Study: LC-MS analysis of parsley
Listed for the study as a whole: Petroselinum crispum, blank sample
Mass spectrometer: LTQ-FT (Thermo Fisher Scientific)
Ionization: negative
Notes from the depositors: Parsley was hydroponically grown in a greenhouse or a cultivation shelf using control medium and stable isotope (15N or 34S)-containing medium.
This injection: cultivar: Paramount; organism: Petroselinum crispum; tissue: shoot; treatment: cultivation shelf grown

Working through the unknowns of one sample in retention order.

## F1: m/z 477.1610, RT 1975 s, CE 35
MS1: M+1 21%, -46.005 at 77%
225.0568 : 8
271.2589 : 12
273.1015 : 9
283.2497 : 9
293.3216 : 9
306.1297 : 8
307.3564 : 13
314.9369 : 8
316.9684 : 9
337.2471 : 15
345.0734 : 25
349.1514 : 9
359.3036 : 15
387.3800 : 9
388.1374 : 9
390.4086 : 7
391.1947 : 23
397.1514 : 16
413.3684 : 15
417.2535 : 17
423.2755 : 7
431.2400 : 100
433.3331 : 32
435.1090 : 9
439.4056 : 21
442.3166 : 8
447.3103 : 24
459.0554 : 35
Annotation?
Best ion formula, uncertain: C20H29O13-. This ion alone may not settle the call. Some main peaks are unassigned, so the spectrum may be mixed.

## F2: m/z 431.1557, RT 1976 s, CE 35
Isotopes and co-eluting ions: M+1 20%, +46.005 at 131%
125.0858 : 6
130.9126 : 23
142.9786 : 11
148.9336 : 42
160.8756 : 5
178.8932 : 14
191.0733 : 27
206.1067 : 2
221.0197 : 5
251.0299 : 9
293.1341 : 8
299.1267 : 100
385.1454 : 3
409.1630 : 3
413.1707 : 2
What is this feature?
Composition C19H27O11-; not identified further. This scan alone may not settle the call. Some main peaks are unassigned, so the spectrum may be mixed.

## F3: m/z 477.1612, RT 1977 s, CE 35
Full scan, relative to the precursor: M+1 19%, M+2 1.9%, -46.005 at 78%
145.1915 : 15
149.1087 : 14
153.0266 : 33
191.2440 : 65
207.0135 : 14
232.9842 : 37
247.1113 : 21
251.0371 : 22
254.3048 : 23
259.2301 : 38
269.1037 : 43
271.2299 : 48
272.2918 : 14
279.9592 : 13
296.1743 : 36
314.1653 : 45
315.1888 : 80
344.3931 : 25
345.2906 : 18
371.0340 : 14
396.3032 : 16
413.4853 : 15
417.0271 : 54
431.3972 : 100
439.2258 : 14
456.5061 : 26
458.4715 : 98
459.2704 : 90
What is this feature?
Best ion formula, uncertain: C20H29O13-. This ion alone may not settle the call. Some main peaks are unassigned, so the spectrum may be mixed.

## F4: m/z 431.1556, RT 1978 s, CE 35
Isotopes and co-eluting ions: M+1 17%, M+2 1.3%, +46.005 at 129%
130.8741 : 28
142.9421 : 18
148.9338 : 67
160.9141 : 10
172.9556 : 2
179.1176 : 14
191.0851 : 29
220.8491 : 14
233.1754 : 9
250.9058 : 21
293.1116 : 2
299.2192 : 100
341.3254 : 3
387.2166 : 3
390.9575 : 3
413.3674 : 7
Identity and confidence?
Composition C19H27O11-; not identified further. This scan alone may not settle the call. Some main peaks are unassigned, so the spectrum may be mixed.

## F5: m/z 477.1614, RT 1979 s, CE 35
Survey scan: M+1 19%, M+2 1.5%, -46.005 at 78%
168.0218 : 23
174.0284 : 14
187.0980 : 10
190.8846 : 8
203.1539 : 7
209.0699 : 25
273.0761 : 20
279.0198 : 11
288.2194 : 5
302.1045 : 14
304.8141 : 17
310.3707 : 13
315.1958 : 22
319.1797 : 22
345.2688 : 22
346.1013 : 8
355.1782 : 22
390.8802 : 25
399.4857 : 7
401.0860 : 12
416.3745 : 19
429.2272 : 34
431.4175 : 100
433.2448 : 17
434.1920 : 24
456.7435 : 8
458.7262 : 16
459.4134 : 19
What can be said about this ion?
Best ion formula, uncertain: C20H29O13-. This ion alone may not settle the call. Some main peaks are unassigned, so the spectrum may be mixed.

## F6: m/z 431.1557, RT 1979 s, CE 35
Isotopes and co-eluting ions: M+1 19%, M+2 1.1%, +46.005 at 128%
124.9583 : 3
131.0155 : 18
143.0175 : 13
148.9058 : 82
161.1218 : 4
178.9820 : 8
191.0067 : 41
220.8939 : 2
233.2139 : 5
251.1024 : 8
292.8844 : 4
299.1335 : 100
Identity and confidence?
Composition C19H27O11-; not identified further. This scan alone may not settle the call. Some main peaks are unassigned, so the spectrum may be mixed.

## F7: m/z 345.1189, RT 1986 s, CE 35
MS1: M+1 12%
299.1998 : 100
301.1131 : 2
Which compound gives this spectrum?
Composition C15H21O9-; not identified further. This scan alone may not settle the call. Some main peaks are unassigned, so the spectrum may be mixed.

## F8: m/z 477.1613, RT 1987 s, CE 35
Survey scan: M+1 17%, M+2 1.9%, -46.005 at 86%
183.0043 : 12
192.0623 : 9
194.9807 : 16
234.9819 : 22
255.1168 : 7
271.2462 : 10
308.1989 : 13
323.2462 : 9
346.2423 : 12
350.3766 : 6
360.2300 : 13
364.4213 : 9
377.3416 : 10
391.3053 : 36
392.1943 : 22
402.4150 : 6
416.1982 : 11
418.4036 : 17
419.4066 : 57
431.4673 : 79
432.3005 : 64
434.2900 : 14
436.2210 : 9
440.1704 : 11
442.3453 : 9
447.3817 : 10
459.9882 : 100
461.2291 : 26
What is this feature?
Best ion formula, uncertain: C20H29O13-. This ion alone may not settle the call. Some main peaks are unassigned, so the spectrum may be mixed.

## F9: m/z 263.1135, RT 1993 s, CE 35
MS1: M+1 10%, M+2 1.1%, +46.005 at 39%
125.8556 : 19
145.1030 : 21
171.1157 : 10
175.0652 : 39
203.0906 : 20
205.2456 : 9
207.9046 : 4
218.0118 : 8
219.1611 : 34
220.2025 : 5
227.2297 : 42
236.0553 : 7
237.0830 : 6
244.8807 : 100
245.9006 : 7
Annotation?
Best ion formula, uncertain: C11H19O7-. This scan alone may not settle the call. Some main peaks are unassigned, so the spectrum may be mixed.

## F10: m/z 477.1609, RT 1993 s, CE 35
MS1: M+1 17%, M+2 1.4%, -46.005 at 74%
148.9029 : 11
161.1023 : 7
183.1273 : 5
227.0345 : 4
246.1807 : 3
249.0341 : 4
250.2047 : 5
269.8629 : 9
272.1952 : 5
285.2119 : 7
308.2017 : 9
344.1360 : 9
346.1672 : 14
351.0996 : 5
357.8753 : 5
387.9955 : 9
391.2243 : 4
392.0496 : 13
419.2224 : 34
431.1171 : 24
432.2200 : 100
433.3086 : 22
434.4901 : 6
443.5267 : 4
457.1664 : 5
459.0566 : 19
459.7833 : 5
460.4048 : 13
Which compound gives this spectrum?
Best ion formula, uncertain: C20H29O13-. This ion alone may not settle the call. Some main peaks are unassigned, so the spectrum may be mixed.

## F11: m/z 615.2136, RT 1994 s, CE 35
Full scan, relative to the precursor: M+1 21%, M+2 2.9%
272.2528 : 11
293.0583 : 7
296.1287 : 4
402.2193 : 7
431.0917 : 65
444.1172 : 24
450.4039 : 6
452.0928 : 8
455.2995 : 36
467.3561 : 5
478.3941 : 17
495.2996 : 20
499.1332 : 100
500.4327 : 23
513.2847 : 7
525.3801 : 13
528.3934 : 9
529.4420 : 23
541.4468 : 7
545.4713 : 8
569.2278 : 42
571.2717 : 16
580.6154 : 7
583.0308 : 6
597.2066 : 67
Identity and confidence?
Best ion formula, uncertain: C24H39O18-.

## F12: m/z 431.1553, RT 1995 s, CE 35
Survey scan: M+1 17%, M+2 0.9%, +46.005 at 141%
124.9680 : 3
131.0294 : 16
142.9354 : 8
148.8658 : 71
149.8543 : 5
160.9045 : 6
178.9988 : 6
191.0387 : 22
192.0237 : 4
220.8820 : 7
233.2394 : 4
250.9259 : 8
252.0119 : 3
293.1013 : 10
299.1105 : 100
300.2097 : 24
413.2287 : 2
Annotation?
Composition C19H27O11-; not identified further. This scan alone may not settle the call. Some main peaks are unassigned, so the spectrum may be mixed.

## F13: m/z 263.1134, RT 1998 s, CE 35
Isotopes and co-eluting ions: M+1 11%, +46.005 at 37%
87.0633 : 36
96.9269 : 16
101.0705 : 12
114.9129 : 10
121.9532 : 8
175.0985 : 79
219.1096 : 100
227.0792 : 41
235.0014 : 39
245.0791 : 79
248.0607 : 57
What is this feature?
Best ion formula, uncertain: C11H19O7-. Some main peaks are unassigned, so the spectrum may be mixed.

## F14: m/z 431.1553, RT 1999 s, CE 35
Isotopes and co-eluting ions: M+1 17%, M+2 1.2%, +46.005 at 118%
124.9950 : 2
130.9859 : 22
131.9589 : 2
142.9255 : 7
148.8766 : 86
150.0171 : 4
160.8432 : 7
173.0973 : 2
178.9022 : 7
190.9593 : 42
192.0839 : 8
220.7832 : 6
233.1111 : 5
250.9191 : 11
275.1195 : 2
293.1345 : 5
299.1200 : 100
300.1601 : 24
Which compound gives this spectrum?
Composition C19H27O11-; not identified further. This scan alone may not settle the call. Some main peaks are unassigned, so the spectrum may be mixed.

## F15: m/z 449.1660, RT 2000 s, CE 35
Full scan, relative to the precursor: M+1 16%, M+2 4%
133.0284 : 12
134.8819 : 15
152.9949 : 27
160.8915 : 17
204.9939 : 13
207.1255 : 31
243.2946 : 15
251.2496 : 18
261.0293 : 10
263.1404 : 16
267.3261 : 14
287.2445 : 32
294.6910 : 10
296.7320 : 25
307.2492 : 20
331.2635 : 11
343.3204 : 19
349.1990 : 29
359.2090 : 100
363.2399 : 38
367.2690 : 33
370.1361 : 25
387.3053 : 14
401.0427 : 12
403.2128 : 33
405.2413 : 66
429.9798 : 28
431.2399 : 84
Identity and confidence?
Best ion formula, uncertain: C19H29O12-. This scan alone may not settle the call. Some main peaks are unassigned, so the spectrum may be mixed.

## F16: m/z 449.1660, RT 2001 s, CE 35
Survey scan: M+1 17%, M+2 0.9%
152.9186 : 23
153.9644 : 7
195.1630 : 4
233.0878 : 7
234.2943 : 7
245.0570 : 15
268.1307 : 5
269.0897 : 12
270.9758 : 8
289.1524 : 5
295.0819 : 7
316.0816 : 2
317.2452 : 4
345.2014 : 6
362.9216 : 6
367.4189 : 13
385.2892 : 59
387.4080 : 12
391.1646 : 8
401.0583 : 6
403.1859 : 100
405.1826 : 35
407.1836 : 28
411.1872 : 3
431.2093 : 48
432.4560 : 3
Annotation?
Best ion formula, uncertain: C19H29O12-. This scan alone may not settle the call. Some main peaks are unassigned, so the spectrum may be mixed.

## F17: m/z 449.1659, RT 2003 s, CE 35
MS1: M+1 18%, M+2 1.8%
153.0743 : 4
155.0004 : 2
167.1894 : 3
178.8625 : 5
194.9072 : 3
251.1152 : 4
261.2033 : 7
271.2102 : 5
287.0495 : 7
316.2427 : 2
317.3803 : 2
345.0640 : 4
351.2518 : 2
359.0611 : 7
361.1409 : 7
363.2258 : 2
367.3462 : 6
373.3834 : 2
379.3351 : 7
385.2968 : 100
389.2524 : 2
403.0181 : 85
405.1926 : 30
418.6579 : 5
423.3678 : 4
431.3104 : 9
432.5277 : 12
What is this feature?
Best ion formula, uncertain: C19H29O12-. This scan alone may not settle the call. Some main peaks are unassigned, so the spectrum may be mixed.

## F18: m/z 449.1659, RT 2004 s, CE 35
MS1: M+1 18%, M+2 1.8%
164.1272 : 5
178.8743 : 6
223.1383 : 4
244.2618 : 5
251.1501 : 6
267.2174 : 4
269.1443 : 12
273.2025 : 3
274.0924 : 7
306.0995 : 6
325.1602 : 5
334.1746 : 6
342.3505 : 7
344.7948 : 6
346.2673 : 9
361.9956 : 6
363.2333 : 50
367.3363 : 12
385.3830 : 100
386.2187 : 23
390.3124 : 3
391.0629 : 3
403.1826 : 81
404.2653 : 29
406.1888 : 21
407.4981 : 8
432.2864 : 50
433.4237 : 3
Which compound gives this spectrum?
Best ion formula, uncertain: C19H29O12-. This scan alone may not settle the call. Some main peaks are unassigned, so the spectrum may be mixed.

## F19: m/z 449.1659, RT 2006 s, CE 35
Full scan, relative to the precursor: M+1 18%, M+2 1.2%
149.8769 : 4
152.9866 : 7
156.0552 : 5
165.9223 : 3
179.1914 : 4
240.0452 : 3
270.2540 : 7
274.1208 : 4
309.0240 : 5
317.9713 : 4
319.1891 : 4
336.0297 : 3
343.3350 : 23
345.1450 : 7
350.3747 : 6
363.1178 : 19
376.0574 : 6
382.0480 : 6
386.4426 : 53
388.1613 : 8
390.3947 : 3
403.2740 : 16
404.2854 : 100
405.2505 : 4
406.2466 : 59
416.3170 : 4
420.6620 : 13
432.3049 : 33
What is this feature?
Best ion formula, uncertain: C19H29O12-. This scan alone may not settle the call. Some main peaks are unassigned, so the spectrum may be mixed.
